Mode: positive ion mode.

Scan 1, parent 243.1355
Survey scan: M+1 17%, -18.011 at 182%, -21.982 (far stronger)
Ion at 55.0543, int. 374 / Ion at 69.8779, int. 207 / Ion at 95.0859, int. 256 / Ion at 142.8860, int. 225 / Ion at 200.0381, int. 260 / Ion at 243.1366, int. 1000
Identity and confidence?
The ion is C14H20NaO2+. This ion alone may not settle the call. Eluted at 9.9 min. Collision energy 35.

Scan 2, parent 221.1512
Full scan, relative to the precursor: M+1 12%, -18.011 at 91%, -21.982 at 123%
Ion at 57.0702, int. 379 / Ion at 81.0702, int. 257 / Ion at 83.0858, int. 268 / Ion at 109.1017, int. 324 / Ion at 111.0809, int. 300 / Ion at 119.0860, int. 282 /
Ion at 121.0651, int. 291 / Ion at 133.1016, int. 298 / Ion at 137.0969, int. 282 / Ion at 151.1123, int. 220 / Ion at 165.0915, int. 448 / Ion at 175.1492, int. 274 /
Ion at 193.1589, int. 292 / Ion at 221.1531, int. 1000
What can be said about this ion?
The ion is C12H22NaO2+. This ion alone may not settle the call. (p = 0.98). Eluted at 9.9 min. Collision energy 35.
Annotated peaks: m/z 57.0702 C4H9+; m/z 81.0702 C6H9+; m/z 83.0858 C6H11+; m/z 109.1017 C8H13+; m/z 111.0809 C7H11O+; m/z 119.0860 C9H11+; m/z 133.1016 C10H13+ (C2H9NaO2 lost); m/z 137.0969 C9H13O+ (C3H9NaO lost); m/z 151.1123 C10H15O+ (C2H7NaO lost); m/z 221.1531 precursor

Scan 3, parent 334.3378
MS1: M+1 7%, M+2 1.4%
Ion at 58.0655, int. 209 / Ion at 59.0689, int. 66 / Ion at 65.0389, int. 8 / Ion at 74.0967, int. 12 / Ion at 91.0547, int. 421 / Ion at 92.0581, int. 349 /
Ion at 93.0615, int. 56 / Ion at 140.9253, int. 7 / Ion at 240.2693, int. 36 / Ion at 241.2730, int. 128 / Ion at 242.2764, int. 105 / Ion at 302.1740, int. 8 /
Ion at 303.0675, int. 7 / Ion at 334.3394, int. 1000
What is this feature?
By mass alone: 91.0547 C7H7+, 58.0655 C3H8N+. Commonly read as 91.0547 (benzyl or tropylium), though other structures fit. No confident formula. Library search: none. Eluted at 9.9 min. Collision energy 35.

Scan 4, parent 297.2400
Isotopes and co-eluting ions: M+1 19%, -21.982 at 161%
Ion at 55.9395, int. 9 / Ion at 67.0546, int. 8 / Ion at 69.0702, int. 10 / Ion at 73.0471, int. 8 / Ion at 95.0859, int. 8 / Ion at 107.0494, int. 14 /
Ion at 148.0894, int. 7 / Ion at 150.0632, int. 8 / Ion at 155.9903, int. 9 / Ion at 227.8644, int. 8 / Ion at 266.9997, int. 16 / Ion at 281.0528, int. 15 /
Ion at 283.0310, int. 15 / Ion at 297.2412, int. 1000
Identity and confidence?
The ion is C16H34NaO3+. This ion alone may not settle the call. Eluted at 9.9 min. Collision energy 35.

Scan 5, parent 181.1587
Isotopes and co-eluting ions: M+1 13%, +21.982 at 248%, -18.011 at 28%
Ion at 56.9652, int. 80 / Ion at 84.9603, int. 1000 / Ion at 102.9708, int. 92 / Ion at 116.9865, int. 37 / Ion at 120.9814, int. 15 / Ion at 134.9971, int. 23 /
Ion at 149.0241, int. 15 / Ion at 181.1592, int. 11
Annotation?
The ion is C12H21O+. This ion alone may not settle the call. Some main peaks are unassigned, so the spectrum may be mixed. Eluted at 10.0 min. Collision energy 35.

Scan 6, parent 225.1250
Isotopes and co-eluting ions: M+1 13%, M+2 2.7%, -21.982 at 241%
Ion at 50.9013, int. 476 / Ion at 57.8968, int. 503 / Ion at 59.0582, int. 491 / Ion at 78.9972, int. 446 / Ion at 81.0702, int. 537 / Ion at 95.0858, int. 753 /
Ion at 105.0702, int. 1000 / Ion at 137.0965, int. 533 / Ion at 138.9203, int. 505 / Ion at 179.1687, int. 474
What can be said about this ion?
The ion is C14H18NaO+. This ion alone may not settle the call. Eluted at 10.0 min. Collision energy 35.

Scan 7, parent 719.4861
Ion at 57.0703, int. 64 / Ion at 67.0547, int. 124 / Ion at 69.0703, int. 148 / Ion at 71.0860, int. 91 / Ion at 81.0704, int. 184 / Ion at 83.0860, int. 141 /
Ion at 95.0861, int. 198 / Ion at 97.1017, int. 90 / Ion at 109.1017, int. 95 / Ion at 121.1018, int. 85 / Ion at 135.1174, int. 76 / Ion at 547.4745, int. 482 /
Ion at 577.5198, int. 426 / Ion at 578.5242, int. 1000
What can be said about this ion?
Ion formula probably C38H72O10P+. The spectrum may be mixed. Eluted at 10.0 min. Collision energy 35.

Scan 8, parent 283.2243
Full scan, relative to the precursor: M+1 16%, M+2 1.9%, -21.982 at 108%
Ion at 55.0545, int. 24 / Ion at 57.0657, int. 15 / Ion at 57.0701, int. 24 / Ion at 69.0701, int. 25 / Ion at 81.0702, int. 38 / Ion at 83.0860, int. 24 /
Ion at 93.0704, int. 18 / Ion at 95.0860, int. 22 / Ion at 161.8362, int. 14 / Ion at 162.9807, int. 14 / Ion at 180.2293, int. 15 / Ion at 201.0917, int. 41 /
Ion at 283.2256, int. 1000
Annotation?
C15H32NaO3+; most likely C15H32O3 as [M+Na]+. No structure assigned. Likely class: Organooxygen compounds. This ion alone may not settle the call. (p = 0.90). Eluted at 10.0 min. Collision energy 35.
Annotated peaks: m/z 55.0545 C4H7+; m/z 57.0701 C4H9+; m/z 69.0701 C5H9+; m/z 81.0702 C6H9+; m/z 83.0860 C6H11+; m/z 93.0704 C7H9+; m/z 95.0860 C7H11+; m/z 283.2256 precursor

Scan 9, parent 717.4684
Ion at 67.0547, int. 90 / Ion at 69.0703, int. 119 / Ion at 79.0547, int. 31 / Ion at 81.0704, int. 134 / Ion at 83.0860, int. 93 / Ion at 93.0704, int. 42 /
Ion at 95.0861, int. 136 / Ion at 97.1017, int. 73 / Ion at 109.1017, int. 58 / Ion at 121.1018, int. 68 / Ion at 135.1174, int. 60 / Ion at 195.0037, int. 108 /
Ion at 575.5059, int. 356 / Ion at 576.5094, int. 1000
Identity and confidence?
Ion formula probably C36H71NaO10P+. The spectrum may be mixed. Eluted at 10.0 min. Collision energy 35.

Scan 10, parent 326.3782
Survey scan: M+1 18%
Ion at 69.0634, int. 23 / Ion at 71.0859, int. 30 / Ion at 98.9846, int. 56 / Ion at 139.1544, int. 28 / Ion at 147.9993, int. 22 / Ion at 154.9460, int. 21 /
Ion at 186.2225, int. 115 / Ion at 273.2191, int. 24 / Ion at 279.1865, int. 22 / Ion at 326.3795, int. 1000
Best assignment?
[M]+ of C22H48N; a weak lead is Didecyl-dimethylammonium, CCCCCCCCCC[N+](C)(C)CCCCCCCCCC or something close to it. Eluted at 10.1 min. Collision energy 35.

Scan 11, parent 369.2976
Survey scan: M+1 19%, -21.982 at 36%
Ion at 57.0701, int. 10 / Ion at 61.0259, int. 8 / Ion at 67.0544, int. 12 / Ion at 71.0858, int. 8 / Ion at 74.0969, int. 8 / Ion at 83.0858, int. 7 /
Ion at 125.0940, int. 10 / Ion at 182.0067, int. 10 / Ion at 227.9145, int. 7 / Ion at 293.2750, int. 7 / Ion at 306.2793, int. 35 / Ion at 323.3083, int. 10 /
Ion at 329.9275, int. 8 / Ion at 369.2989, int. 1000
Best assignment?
The ion is C20H42NaO4+. This ion alone may not settle the call. Eluted at 10.1 min. Collision energy 35.

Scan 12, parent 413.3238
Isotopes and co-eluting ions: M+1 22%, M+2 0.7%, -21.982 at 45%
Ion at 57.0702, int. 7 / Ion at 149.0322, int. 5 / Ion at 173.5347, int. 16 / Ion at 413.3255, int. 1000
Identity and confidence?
The ion is C22H46NaO5+. This ion alone may not settle the call. Eluted at 10.1 min. Collision energy 35.

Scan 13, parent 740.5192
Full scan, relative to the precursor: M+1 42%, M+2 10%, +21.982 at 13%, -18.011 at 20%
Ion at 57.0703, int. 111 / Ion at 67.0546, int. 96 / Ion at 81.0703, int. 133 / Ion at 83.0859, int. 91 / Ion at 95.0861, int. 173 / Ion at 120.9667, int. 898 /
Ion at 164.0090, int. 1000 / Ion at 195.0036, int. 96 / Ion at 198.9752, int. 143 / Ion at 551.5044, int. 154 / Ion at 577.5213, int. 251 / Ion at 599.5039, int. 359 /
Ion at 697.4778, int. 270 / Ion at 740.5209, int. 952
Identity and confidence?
C39H76NNaO8P+; most likely C39H76NO8P as [M+Na]+. No structure assigned. (p = 0.87). Eluted at 10.1 min. Collision energy 35.
Annotated peaks: m/z 57.0703 C4H9+; m/z 67.0546 C5H7+; m/z 81.0703 C6H9+; m/z 83.0859 C6H11+; m/z 95.0861 C7H11+; m/z 164.0090 C2H8NNaO4P+; m/z 195.0036 C3H9NaO6P+; m/z 599.5039 C37H68NaO4+; m/z 740.5209 precursor

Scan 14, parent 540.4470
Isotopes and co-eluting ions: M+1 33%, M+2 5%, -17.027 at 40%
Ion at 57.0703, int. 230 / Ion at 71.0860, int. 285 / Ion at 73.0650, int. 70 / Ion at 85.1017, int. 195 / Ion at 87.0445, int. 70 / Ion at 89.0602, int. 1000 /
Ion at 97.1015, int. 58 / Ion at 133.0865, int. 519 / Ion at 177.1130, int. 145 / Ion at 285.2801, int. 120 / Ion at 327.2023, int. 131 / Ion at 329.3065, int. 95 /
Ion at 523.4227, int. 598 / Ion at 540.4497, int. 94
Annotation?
[M+NH4]+ of C28H58O8; a weak lead is CCCCCCCCCCCCCCOCCOCCOCCOCCOCCOCCOCCO or something close to it. Likely class: Organooxygen compounds. (p = 0.51). Eluted at 10.1 min. Collision energy 35.
Annotated peaks: m/z 57.0703 C4H9+; m/z 71.0860 C5H11+; m/z 73.0650 C4H9O+; m/z 85.1017 C6H13+; m/z 87.0445 C4H7O2+; m/z 97.1015 C7H13+; m/z 285.2801 C18H37O2+; m/z 327.2023 C14H31O8+; m/z 523.4227 C28H59O8+ (NH3 lost); m/z 540.4497 precursor
Chance of each structure for C28H58O8 [M+NH4]+: CCCCCCCCCCCCCCOCCOCCOCCOCCOCCOCCOCCO: 51%; something else: 49%

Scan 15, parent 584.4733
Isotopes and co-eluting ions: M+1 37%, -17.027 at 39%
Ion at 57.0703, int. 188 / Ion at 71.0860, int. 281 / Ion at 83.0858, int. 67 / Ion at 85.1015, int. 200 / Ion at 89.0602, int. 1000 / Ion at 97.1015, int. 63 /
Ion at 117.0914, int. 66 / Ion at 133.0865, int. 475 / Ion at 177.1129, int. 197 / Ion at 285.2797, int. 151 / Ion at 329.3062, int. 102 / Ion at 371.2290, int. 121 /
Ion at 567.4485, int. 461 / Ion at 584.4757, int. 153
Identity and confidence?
[M+NH4]+ of C30H62O9; a weak lead is CCCCCCCCCCCCCCOCCOCCOCCOCCOCCOCCOCCOCCO or something close to it. Likely class: Organooxygen compounds. (p = 0.69). Eluted at 10.1 min. Collision energy 35.
Annotated peaks: m/z 57.0703 C4H9+; m/z 71.0860 C5H11+; m/z 83.0858 C6H11+; m/z 85.1015 C6H13+; m/z 89.0602 C4H9O2+; m/z 97.1015 C7H13+; m/z 117.0914 C6H13O2+; m/z 133.0865 C6H13O3+; m/z 177.1129 C8H17O4+; m/z 285.2797 C18H37O2+; m/z 371.2290 C16H35O9+; m/z 567.4485 C30H63O9+ (NH3 lost); m/z 584.4757 precursor
Chance of each structure for C30H62O9 [M+NH4]+: CCCCCCCCCCCCCCOCCOCCOCCOCCOCCOCCOCCOCCO: 69%; something else: 31%

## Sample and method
Source: Vibrio cholerae
Acquired on: Thermo Fusion Orbitrap
Strain: N16961 background
Method: rp pos
Material: bacterial cells
Sample: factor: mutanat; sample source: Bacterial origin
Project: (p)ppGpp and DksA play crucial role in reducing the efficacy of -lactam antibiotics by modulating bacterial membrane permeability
